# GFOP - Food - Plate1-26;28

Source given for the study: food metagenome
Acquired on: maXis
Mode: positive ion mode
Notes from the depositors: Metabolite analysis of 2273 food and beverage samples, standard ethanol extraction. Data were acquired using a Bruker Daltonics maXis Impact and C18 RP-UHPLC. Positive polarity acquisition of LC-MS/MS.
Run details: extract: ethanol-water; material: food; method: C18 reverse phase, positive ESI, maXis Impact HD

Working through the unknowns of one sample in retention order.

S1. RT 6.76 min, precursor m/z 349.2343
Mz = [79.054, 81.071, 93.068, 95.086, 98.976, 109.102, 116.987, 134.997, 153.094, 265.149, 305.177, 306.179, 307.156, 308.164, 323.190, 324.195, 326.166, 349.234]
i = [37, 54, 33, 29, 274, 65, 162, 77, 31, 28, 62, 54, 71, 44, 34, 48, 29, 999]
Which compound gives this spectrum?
The ion is C19H34NaO4+. This ion alone may not settle the call.

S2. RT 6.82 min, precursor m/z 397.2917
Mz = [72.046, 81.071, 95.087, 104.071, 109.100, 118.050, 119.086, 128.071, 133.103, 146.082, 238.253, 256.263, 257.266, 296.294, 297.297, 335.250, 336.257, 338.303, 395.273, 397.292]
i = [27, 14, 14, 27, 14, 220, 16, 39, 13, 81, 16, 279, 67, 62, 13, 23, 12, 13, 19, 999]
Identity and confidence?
By mass alone: 119.086 C9H11+, 104.071 C4H10NO2+, 95.087 C7H11+, 81.071 C6H9+, 72.046 C3H6NO+. No confident formula. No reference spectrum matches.

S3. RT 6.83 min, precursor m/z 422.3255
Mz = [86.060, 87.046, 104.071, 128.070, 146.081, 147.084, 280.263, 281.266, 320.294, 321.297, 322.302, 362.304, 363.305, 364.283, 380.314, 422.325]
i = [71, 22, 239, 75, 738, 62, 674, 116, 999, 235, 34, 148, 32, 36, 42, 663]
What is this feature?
The ion is C25H44NO4+. Class: Fatty Acyls. This scan alone may not settle the call.
Annotated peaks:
- 86.060: C4H8NO+
- 104.071: C4H10NO2+
- 128.070: C6H10NO2+
- 146.081: C6H12NO3+
- 280.263: C18H34NO+
- 320.294: C21H38NO+
- 362.304: C23H40NO2+
- 380.314: C23H42NO3+
- 422.325: C25H44NO4+ precursor

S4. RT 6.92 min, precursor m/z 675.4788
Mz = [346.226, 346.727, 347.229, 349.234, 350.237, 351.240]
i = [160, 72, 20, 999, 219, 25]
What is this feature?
Tentative composition C38H68NaO8+.

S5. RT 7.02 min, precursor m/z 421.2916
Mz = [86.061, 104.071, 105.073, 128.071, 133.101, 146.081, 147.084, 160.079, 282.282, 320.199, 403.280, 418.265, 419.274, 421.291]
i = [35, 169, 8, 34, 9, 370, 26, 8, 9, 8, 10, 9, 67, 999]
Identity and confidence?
By mass alone: 146.081 C6H12NO3+, 104.071 C4H10NO2+, 86.061 C4H8NO+. Candidate ion formulas, none certain: C20H41N2O7+ (83% of fragment height). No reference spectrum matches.

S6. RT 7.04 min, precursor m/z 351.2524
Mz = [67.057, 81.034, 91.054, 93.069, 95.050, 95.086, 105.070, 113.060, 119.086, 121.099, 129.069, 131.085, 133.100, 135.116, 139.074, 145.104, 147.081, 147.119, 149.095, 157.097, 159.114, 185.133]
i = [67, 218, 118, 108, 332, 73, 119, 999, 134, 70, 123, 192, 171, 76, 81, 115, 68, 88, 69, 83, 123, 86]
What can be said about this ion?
Likely formula C21H34O4 ([M+H]+, ion C21H35O4+).
Annotated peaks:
- 81.034: C5H5O+
- 91.054: C7H7+
- 93.069: C7H9+
- 95.050: C6H7O+
- 95.086: C7H11+
- 105.070: C8H9+
- 113.060: C6H9O2+
- 119.086: C9H11+
- 121.099: C9H13+
- 129.069: C10H9+
- 131.085: C10H11+
- 133.100: C10H13+
- 135.116: C10H15+
- 139.074: C8H11O2+
- 147.081: C10H11O+
- 149.095: C10H13O+
- 185.133: C14H17+

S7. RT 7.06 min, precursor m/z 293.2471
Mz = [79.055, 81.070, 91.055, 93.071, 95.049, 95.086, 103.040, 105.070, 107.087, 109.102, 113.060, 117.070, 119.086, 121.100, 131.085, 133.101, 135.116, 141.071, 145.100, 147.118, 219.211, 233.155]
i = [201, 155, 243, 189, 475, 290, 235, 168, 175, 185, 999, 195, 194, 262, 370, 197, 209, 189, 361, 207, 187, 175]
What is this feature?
Likely formula C19H32O2 ([M+H]+, ion C19H33O2+).
Annotated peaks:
- 79.055: C6H7+
- 81.070: C6H9+
- 91.055: C7H7+
- 93.071: C7H9+
- 95.049: C6H7O+
- 95.086: C7H11+
- 105.070: C8H9+
- 107.087: C8H11+
- 109.102: C8H13+
- 113.060: C6H9O2+
- 117.070: C9H9+
- 119.086: C9H11+
- 121.100: C9H13+
- 131.085: C10H11+
- 133.101: C10H13+
- 135.116: C10H15+
- 145.100: C11H13+
- 147.118: C11H15+
- 219.211: C16H27+

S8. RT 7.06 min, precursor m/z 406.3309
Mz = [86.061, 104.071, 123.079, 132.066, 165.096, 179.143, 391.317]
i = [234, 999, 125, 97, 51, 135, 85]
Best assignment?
Tentative composition C25H44NO3+.
Annotated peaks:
- 86.061: C4H8NO+
- 104.071: C4H10NO2+
- 123.079: C8H11O+
- 132.066: C5H10NO3+
- 179.143: C12H19O+
Possible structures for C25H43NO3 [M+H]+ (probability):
- 0.09 CCOc1ccc(CNCCC(CCC(C)C)C2CCOC(C)(C)C2)cc1OC
- 0.04 CCOc1ccc(CNCCC2(CCC(C)C)CCOC(C(C)C)C2)cc1OC
- 0.04 Minaxolone, CCOC1CC2(C)C(CCC3C4CCC(C(C)=O)C4(C)CC(N(C)C)C32)CC1O
- 0.83 something else
